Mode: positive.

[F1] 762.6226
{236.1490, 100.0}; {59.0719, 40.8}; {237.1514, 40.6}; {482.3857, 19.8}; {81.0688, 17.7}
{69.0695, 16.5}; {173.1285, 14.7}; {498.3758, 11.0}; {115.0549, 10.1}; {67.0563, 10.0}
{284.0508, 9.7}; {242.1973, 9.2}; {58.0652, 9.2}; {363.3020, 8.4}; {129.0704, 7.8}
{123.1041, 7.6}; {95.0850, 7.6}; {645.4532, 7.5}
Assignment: By mass alone: 129.0704 C10H9+, 115.0549 C9H7+, 95.0850 C7H11+, 69.0695 C5H9+, 58.0652 C3H8N+. It comes off at 11.8 min.

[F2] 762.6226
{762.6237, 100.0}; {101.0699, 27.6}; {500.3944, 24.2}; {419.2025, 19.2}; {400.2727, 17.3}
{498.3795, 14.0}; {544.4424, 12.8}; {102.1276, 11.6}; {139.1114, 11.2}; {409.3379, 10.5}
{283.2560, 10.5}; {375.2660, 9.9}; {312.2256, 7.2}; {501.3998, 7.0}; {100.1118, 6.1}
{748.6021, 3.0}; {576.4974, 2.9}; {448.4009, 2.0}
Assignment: By mass alone: 102.1276 C6H16N+, 100.1118 C6H14N+. It comes off at 11.9 min.

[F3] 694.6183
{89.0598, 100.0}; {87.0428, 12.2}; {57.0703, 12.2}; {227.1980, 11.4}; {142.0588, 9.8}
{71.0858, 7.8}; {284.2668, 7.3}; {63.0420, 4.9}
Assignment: By mass alone: 89.0598 C4H9O2+, 71.0858 C5H11+, 57.0703 C4H9+. It comes off at 11.9 min.

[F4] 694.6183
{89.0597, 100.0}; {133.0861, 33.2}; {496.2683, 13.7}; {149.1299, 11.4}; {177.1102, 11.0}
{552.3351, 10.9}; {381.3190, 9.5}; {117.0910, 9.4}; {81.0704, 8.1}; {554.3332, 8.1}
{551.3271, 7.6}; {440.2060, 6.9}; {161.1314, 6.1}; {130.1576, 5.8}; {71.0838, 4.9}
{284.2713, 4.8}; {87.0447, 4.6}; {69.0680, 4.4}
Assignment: By mass alone: 133.0861 C6H13O3+, 89.0597 C4H9O2+, 81.0704 C6H9+. It comes off at 11.9 min.

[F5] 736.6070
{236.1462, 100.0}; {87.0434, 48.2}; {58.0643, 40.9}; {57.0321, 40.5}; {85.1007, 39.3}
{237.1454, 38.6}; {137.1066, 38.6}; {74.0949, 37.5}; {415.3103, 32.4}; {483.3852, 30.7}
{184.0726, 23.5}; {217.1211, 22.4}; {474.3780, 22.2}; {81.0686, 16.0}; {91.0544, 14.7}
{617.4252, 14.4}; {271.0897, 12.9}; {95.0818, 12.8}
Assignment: By mass alone: 137.1066 C8H13N2+, 91.0544 C7H7+, 87.0434 C4H7O2+, 85.1007 C6H13+, 58.0643 C3H8N+. It comes off at 11.9 min.

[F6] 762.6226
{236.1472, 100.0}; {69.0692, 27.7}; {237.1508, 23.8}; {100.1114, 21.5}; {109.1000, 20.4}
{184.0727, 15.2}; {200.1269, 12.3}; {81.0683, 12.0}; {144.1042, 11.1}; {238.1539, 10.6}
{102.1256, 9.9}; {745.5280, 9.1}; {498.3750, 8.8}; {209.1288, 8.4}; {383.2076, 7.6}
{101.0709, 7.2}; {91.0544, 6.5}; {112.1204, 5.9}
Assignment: By mass alone: 101.0709 C4H9N2O+, 100.1114 C6H14N+, 91.0544 C7H7+, 69.0692 C5H9+. It comes off at 11.9 min.

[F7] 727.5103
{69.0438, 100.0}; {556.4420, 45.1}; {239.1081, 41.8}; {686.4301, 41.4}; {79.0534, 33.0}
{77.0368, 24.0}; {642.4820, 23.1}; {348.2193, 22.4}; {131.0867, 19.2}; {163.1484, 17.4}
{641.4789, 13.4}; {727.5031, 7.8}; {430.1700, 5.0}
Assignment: By mass alone: 163.1484 C12H19+, 79.0534 C6H7+, 69.0438 C3H5N2+. It comes off at 12.0 min.

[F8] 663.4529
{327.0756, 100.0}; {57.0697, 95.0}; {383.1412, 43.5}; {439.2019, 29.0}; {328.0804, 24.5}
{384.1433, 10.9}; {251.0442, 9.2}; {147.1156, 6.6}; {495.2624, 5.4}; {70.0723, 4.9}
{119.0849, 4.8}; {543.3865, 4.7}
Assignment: Ion formula C42H64O4P+; adduct and structure open. This scan alone may not settle the call. Estimated probability 0.96. It comes off at 11.9 min.
Peak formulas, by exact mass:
  57.0697 C4H9+
  119.0849 C9H11+
  383.1412 C22H24O4P+
  439.2019 C26H32O4P+

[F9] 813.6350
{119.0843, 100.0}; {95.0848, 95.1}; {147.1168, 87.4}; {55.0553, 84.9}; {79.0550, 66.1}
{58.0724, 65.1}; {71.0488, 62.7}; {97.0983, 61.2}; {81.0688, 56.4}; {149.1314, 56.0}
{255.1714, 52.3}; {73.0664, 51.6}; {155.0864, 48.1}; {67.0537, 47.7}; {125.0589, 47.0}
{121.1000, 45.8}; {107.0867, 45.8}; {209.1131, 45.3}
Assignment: By mass alone: 147.1168 C11H15+, 95.0848 C7H11+, 79.0550 C6H7+, 67.0537 C5H7+. It comes off at 11.8 min.

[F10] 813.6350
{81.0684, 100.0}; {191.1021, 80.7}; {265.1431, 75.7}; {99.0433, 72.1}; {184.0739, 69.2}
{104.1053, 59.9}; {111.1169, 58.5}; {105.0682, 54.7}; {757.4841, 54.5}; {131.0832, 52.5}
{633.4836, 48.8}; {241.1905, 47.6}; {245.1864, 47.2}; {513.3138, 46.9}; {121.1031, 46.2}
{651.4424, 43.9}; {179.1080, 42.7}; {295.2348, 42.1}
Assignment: By mass alone: 111.1169 C8H15+. It comes off at 11.8 min.

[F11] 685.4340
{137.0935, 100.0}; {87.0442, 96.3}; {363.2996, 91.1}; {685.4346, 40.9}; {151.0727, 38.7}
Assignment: Ion formula probably C42H63NaO4P+. This ion alone may not settle the call. It comes off at 11.9 min.

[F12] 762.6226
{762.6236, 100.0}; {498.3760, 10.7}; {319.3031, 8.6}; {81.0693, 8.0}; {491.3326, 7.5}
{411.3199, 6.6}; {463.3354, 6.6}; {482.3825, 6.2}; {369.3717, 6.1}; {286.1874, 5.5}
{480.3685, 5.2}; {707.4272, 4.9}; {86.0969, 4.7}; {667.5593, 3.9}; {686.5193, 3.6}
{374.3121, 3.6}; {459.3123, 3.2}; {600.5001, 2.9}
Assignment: By mass alone: 86.0969 C5H12N+, 81.0693 C6H9+. It comes off at 11.8 min.

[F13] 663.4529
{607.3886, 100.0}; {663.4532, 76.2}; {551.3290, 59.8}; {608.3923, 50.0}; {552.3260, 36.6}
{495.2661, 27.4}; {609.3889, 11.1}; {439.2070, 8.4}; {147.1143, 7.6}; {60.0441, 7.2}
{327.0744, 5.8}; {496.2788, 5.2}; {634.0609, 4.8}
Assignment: C42H64O4P+; most likely C42H63O4P as [M+H]+. No structure assigned. This scan alone may not settle the call. Estimated probability 0.81. It comes off at 11.9 min.
Chance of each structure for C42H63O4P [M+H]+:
  Tris(2,4-di-tert-butylphenyl)phosphate, CC(C)(C)c1ccc(OP(=O)(Oc2ccc(C(C)(C)C)cc2C(C)(C)C)Oc2ccc(C(C)(C)C)cc2C(C)(C)C)c(C(C)(C)C)c1: 28%
  CC(C)(C)c1cc(OP(=O)(Oc2ccc(C(C)(C)C)cc2C(C)(C)C)Oc2ccc(C(C)(C)C)cc2C(C)(C)C)cc(C(C)(C)C)c1: 3%
  not listed: 69%
Peak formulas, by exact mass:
  495.2661 C30H40O4P+
  551.3290 C34H48O4P+
  607.3886 C38H56O4P+
  663.4532 precursor

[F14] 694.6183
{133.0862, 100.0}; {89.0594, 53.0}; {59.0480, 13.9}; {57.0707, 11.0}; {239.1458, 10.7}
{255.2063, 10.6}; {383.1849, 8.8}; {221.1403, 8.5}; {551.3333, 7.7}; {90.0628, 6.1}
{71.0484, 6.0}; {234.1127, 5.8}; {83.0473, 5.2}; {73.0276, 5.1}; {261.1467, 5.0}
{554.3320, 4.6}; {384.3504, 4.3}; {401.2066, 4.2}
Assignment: By mass alone: 133.0862 C6H13O3+, 89.0594 C4H9O2+, 73.0276 C3H5O2+, 57.0707 C4H9+. It comes off at 12.0 min.

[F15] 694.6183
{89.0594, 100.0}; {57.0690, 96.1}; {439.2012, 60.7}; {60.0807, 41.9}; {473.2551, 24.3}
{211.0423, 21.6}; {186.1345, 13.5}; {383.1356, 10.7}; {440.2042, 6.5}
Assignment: By mass alone: 89.0594 C4H9O2+, 60.0807 C3H10N+, 57.0690 C4H9+. It comes off at 11.9 min.

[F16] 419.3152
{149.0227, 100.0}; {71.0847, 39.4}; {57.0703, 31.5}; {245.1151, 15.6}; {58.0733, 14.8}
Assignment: Candidate ion formulas, none certain: C26H43O4+, score 0.74. If right, neutral C26H42O4, [M+H]+. Under C26H43O4+: peaks explained: 149.0227 C8H5O3+, 71.0847 C5H11+, 57.0703 C4H9+. It comes off at 11.8 min.

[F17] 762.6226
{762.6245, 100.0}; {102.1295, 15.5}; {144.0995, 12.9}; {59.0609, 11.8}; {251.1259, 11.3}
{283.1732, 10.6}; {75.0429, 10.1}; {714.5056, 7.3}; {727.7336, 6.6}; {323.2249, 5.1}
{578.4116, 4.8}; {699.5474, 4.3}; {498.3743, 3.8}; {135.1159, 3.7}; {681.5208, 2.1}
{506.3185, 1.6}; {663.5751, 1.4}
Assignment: By mass alone: 135.1159 C10H15+, 59.0609 C2H7N2+. It comes off at 12.0 min.

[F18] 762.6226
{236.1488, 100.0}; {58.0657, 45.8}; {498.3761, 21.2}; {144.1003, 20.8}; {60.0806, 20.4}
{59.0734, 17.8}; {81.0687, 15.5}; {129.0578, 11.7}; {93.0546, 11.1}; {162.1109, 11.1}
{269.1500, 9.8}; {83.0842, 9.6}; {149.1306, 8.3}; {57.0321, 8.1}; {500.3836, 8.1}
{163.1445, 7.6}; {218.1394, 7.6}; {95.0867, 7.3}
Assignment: Ion formula probably C46H84NO7+. Estimated probability 0.55. It comes off at 11.8 min.
Peak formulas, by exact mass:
  58.0657 C3H8N+
  60.0806 C3H10N+
  93.0546 C3H9O3+
  129.0578 C9H7N+•
  218.1394 C10H20NO4+
  236.1488 C10H22NO5+
  498.3761 C28H52NO6+

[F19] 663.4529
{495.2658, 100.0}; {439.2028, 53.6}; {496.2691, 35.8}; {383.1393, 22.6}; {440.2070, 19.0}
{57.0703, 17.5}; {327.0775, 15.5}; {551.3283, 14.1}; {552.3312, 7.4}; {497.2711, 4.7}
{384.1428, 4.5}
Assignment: Likely Tris(2,4-di-tert-butylphenyl)phosphate, CC(C)(C)c1ccc(OP(=O)(Oc2ccc(C(C)(C)C)cc2C(C)(C)C)Oc2ccc(C(C)(C)C)cc2C(C)(C)C)c(C(C)(C)C)c1 (C42H63O4P, [M+H]+). Estimated probability 0.81. It comes off at 11.9 min.
Chance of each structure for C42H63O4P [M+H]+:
  Tris(2,4-di-tert-butylphenyl)phosphate, CC(C)(C)c1ccc(OP(=O)(Oc2ccc(C(C)(C)C)cc2C(C)(C)C)Oc2ccc(C(C)(C)C)cc2C(C)(C)C)c(C(C)(C)C)c1: 81%
  not listed: 19%
Peak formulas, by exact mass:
  57.0703 C4H9+
  327.0775 C18H16O4P+
  383.1393 C22H24O4P+
  439.2028 C26H32O4P+
  495.2658 C30H40O4P+
  551.3283 C34H48O4P+

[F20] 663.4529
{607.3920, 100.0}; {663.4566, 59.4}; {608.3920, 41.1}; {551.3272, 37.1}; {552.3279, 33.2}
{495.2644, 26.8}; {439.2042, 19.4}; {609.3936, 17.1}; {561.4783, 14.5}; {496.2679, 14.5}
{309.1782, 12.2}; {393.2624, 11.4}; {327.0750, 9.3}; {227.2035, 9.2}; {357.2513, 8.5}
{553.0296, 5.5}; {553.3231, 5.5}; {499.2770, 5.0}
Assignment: C42H64O4P+; most likely C42H63O4P as [M+H]+. No structure assigned. This scan alone may not settle the call. Estimated probability 0.81. It comes off at 11.9 min.
Chance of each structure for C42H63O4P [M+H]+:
  Tris(2,4-di-tert-butylphenyl)phosphate, CC(C)(C)c1ccc(OP(=O)(Oc2ccc(C(C)(C)C)cc2C(C)(C)C)Oc2ccc(C(C)(C)C)cc2C(C)(C)C)c(C(C)(C)C)c1: 28%
  CC(C)(C)c1cc(OP(=O)(Oc2ccc(C(C)(C)C)cc2C(C)(C)C)Oc2ccc(C(C)(C)C)cc2C(C)(C)C)cc(C(C)(C)C)c1: 3%
  not listed: 69%
Peak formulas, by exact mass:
  439.2042 C26H32O4P+
  495.2644 C30H40O4P+
  551.3272 C34H48O4P+
  607.3920 C38H56O4P+
  663.4566 precursor

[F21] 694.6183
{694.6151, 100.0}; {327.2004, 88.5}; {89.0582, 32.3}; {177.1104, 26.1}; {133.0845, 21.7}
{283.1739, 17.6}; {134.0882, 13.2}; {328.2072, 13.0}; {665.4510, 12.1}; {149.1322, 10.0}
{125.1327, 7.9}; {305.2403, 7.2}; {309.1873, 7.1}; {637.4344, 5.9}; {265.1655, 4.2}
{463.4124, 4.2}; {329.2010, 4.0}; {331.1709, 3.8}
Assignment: By mass alone: 149.1322 C11H17+, 125.1327 C9H17+. It comes off at 11.9 min.

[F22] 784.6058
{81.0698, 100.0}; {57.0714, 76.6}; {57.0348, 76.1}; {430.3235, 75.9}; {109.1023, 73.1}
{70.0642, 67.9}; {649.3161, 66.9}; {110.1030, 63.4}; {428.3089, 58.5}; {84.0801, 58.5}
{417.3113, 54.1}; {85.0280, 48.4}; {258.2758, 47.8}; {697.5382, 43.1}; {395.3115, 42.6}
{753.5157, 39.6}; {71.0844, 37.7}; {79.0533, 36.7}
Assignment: By mass alone: 85.0280 C4H5O2+, 84.0801 C5H10N+, 81.0698 C6H9+, 79.0533 C6H7+. It comes off at 11.8 min.

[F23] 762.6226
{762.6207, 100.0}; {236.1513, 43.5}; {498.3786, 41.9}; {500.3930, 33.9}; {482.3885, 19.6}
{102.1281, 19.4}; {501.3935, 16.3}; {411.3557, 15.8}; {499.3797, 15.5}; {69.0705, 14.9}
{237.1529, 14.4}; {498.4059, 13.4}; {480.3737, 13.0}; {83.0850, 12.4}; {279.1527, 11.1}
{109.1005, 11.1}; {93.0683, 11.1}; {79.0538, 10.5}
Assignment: By mass alone: 109.1005 C8H13+, 102.1281 C6H16N+, 83.0850 C6H11+, 79.0538 C6H7+, 69.0705 C5H9+. It comes off at 11.9 min.

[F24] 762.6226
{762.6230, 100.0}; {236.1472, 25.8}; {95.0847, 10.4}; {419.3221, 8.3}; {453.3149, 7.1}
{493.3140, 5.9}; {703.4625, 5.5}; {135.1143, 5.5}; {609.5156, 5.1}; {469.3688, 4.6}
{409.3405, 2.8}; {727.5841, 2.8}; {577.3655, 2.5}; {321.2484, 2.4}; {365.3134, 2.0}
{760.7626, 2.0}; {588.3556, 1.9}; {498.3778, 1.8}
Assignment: Mass differences fit H2O + NH3 to 727.5841. By mass alone: 95.0847 C7H11+. It comes off at 11.9 min.

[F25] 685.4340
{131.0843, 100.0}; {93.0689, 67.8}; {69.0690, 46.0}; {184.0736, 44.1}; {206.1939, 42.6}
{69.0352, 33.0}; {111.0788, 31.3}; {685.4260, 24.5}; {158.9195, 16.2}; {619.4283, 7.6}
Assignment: By mass alone: 93.0689 C7H9+, 69.0690 C5H9+. It comes off at 11.9 min.

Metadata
Organism or sample type: Tunicata
Instrument: 6545 Q-TOF LC/MS
Preparation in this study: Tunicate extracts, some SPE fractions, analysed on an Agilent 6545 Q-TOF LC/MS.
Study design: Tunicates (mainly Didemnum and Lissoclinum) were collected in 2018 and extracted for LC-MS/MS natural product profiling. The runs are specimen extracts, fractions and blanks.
Material: tunicate
Method: Agilent 6545 Q-TOF LC/MS
Dataset: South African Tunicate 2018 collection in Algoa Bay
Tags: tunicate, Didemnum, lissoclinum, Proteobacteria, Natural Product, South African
